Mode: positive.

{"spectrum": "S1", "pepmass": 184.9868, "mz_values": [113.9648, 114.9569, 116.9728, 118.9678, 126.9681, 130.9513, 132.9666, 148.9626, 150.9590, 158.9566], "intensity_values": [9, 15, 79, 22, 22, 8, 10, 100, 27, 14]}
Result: Likely inorganic or metal-containing ion. Retention 733 s.

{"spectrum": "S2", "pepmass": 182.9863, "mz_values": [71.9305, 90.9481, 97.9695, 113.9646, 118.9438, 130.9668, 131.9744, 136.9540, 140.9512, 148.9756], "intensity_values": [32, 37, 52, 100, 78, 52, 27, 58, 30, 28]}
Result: Likely inorganic or metal-containing ion. Retention 747 s.

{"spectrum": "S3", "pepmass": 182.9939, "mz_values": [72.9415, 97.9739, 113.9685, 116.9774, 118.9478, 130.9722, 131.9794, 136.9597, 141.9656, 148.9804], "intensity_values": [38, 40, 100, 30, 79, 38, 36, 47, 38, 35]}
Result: Likely inorganic or metal-containing ion. Retention 751 s.

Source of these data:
Species: Mus musculus
Instrument: impact
Study design: Untargeted LC-MS/MS metabolomics of a large set of mouse-derived samples arranged in 96-well plates, with solvent blanks, 50% methanol controls and standard mix QCs.
Method: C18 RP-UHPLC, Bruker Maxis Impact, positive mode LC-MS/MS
